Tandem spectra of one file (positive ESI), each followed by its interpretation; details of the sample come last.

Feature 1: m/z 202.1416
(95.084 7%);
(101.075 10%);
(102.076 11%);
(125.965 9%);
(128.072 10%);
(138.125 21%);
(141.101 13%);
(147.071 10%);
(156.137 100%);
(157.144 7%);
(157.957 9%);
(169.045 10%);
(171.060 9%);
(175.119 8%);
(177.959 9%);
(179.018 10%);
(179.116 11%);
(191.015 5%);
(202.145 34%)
Mass differences fit CH2O2 + H2O to 138.125. Small ions: 95.084 C7H11+. Retention 37 s.

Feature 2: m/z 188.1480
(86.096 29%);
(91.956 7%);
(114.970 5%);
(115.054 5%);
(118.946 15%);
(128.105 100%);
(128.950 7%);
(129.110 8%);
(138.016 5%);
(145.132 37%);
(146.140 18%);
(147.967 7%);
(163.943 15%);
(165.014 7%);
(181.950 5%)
Small ions: 86.096 C5H12N+. Retention 77 s.

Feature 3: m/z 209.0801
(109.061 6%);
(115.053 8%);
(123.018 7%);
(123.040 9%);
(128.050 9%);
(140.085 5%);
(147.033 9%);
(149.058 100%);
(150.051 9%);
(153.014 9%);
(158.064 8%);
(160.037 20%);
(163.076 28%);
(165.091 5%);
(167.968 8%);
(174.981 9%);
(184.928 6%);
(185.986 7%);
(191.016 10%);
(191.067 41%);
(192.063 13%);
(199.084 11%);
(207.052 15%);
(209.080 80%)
Ion C11H13O4+, likely [M+H]+ of C11H12O4; structure open. Retention 132 s.

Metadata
Organism or sample type: Homo sapiens
MS platform: maXis
Study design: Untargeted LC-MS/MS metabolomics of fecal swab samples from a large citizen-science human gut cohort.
Clinical group: unhealthy (not otherwise specified)
Material: feces
Extract: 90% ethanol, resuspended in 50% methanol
Data set: AmericanGut3K dataset
